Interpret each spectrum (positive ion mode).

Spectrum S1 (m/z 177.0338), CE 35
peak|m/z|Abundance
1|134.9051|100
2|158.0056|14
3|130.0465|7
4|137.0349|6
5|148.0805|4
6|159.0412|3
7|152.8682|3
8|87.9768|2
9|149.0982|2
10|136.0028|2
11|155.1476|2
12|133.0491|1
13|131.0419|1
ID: Likely inorganic or metal-containing ion. A better scan would help confirm this. Estimated probability 0.78. RT 70 s.

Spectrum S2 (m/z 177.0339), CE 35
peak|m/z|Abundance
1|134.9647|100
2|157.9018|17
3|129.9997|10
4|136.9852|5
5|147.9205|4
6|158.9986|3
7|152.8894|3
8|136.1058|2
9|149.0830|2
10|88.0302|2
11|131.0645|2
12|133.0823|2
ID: Likely inorganic or metal-containing ion. A better scan would help confirm this. Estimated probability 0.78. RT 65 s.

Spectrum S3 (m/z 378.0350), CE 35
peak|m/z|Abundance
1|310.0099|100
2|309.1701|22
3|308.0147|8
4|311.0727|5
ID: Likely inorganic or metal-containing ion. A better scan would help confirm this. Estimated probability 0.78. RT 74 s.

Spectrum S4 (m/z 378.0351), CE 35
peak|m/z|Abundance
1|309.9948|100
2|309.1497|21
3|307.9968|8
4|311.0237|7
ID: Likely inorganic or metal-containing ion. A better scan would help confirm this. Estimated probability 0.78. RT 78 s.

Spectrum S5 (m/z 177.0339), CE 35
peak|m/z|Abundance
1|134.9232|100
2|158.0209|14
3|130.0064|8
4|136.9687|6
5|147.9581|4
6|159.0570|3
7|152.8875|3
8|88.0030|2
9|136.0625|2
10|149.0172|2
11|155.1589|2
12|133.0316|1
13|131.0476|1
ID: Likely inorganic or metal-containing ion. A better scan would help confirm this. Estimated probability 0.78. RT 63 s.

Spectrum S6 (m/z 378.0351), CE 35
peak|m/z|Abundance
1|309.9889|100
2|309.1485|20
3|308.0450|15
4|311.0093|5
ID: Likely inorganic or metal-containing ion. A better scan would help confirm this. Estimated probability 0.78. RT 68 s.

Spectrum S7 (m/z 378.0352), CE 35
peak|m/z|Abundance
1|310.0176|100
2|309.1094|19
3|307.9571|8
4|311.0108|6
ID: Likely inorganic or metal-containing ion. A better scan would help confirm this. Estimated probability 0.78. RT 58 s.

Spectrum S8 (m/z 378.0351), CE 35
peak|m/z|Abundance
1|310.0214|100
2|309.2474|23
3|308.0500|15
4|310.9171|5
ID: Likely inorganic or metal-containing ion. A better scan would help confirm this. Estimated probability 0.78. RT 76 s.

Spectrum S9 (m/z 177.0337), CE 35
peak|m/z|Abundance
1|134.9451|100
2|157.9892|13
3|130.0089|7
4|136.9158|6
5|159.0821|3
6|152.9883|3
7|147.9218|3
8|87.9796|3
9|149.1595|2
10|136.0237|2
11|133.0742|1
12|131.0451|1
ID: Likely inorganic or metal-containing ion. Estimated probability 0.80. RT 72 s.

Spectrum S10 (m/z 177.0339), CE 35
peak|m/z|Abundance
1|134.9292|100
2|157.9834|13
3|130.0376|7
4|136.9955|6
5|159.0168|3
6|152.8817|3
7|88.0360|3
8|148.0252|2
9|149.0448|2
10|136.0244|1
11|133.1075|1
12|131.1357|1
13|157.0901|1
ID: Likely inorganic or metal-containing ion. A better scan would help confirm this. Estimated probability 0.78. RT 80 s.

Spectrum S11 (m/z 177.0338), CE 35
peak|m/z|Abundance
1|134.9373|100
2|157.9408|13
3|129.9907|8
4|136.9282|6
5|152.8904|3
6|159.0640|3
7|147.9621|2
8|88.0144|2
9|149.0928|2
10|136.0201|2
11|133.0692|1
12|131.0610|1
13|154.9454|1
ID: Likely inorganic or metal-containing ion. Estimated probability 0.80. RT 67 s.

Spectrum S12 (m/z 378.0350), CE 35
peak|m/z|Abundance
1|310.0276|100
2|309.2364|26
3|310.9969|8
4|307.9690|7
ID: Likely inorganic or metal-containing ion. A better scan would help confirm this. Estimated probability 0.78. RT 70 s.

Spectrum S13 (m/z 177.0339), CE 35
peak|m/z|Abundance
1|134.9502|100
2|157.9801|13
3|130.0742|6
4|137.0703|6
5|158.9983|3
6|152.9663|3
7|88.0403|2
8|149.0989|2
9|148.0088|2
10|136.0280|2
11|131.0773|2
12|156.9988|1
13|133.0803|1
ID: Likely inorganic or metal-containing ion. A better scan would help confirm this. Estimated probability 0.78. RT 76 s.

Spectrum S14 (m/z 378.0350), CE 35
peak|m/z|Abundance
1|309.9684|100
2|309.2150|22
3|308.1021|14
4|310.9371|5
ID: Likely inorganic or metal-containing ion. A better scan would help confirm this. Estimated probability 0.78. RT 62 s.

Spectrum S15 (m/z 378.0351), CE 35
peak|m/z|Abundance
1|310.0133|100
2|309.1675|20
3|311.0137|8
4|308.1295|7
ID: Likely inorganic or metal-containing ion. A better scan would help confirm this. Estimated probability 0.78. RT 64 s.

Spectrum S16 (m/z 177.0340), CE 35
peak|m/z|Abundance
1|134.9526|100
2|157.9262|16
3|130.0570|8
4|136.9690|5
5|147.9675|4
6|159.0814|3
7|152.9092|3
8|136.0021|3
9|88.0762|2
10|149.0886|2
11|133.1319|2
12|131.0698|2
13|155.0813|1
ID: Likely inorganic or metal-containing ion. A better scan would help confirm this. Estimated probability 0.78. RT 59 s.

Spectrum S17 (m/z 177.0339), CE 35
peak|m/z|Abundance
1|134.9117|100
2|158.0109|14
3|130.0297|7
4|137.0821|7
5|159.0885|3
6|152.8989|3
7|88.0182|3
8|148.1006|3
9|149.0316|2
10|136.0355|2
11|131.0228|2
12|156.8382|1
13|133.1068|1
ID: Likely inorganic or metal-containing ion. A better scan would help confirm this. Estimated probability 0.78. RT 74 s.

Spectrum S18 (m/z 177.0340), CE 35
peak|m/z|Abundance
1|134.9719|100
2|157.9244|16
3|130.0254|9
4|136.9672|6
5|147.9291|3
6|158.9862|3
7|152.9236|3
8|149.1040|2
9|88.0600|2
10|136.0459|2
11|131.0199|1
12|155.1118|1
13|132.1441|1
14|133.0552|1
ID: Likely inorganic or metal-containing ion. Estimated probability 0.80. RT 61 s.

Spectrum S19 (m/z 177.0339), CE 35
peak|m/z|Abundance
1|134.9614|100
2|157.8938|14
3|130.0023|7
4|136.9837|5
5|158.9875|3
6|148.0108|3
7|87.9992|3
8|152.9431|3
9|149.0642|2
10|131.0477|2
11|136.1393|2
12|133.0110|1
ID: Likely inorganic or metal-containing ion. A better scan would help confirm this. Estimated probability 0.78. RT 78 s.

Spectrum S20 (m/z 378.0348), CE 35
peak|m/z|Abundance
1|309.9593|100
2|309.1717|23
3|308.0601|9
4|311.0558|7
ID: Likely inorganic or metal-containing ion. A better scan would help confirm this. Estimated probability 0.78. RT 66 s.

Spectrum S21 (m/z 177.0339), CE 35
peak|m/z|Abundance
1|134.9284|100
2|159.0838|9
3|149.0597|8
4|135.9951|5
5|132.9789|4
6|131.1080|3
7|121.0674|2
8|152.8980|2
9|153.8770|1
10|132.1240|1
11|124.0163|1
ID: Likely inorganic or metal-containing ion. A better scan would help confirm this. Estimated probability 0.78. RT 69 s.

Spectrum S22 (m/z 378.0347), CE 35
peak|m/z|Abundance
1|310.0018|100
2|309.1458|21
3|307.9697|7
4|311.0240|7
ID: Likely inorganic or metal-containing ion. A better scan would help confirm this. Estimated probability 0.78. RT 72 s.

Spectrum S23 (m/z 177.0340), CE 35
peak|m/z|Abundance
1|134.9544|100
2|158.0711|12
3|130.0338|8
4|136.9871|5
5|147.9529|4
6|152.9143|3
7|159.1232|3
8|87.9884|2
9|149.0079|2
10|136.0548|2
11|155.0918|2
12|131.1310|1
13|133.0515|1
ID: Likely inorganic or metal-containing ion. Estimated probability 0.80. RT 57 s.

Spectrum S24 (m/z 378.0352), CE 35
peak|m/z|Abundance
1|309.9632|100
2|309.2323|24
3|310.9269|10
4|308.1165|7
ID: Likely inorganic or metal-containing ion. Estimated probability 0.80. RT 56 s.

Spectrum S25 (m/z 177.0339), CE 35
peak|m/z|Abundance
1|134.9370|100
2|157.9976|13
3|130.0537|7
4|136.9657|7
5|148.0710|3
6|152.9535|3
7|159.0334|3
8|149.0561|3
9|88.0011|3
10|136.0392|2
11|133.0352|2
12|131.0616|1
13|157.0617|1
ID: Likely inorganic or metal-containing ion. Estimated probability 0.80. RT 55 s.

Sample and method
Listed for the study as a whole: Jatropha curcas, blank sample
Acquired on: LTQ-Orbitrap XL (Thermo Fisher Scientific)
Run details: organism: Jatropha curcas; isolate: KDRI2022_SE15_JC0003; dev stage: stage 3; tissue: fruit
Dataset: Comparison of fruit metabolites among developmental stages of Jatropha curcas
